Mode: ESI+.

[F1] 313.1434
strong [>50%]: 149.0236 [C8H5O3+]	91.0551 [C7H7+] | medium [10-50%]: 313.1464 [C19H21O4+ precursor]	205.0851 [C12H13O3+]	295.2919	239.0689 [C15H11O3+ (loss of C4H10O)] | weak [<10%]: 296.1965	267.2903	59.0673	295.1861
Annotation?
Likely Benzyl butyl phthalate, CCCCOC(=O)c1ccccc1C(=O)OCc1ccccc1 or a close isomer (C19H20O4, [M+H]+). Retention 2.4 min.
Possible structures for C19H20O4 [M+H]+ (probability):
Benzyl butyl phthalate, CCCCOC(=O)c1ccccc1C(=O)OCc1ccccc1 (0.44)
none of these (0.56)

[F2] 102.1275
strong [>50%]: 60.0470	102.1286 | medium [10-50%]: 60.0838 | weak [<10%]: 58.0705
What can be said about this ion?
Best ion formula, uncertain: C6H16N+. Retention 1.3 min.

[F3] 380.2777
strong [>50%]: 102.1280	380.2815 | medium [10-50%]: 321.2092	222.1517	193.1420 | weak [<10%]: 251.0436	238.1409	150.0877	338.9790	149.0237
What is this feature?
Small ions: 102.1280 C6H16N+. Formula candidates: C22H38NO4+ (31% of fragment height). Retention 2.5 min.

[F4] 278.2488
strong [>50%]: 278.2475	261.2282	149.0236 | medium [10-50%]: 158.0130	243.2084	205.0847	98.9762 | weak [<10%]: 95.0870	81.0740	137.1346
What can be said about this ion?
No confident match or formula. Retention 1.7 min.

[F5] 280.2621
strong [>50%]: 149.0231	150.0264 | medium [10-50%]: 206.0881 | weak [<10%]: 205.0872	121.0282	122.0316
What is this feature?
Best ion formula, uncertain: C18H34NO+. Another ion of the same compound would help confirm this. Some main peaks are unassigned, so the spectrum may be mixed. Retention 1.4 min.

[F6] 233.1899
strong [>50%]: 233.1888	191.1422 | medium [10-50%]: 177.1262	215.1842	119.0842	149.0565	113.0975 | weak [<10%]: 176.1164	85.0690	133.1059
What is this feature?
The ion is C16H25O+. A better scan would help confirm this. Retention 0.9 min.

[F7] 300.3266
strong [>50%]: 300.3263 [C19H42NO+ precursor] | medium [10-50%]: 282.3160 [C19H40N+ (loss of H2O)]	283.1787 | weak [<10%]: 283.2762	265.2581	282.2811	283.2596	100.1125 [C6H14N+]	283.2250	86.0974
Annotation?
C19H42NO+; most likely C19H41NO as [M+H]+. No structure assigned. Retention 2.8 min.
Possible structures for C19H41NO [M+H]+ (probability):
18-(methylamino)octadecan-7-ol, CCCCCCC(O)CCCCCCCCCCCNC (0.12)
1-aminononadecan-2-ol, CCCCCCCCCCCCCCCCCC(O)CN (0.03)
none of these (0.85)

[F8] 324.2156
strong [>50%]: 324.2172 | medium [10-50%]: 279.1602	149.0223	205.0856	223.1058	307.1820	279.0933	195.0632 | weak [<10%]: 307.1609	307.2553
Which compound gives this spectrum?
The ion is C18H30NO4+. A better scan would help confirm this. Retention 1.1 min.

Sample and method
Organism: Mus musculus
Study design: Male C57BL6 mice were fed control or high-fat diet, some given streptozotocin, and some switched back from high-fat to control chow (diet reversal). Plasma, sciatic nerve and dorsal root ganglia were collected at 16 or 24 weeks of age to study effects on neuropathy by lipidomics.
Time: 24 weeks of age
Material: dorsal root ganglia
Treatment: high-fat diet
Strain: C57BL/6
Dataset: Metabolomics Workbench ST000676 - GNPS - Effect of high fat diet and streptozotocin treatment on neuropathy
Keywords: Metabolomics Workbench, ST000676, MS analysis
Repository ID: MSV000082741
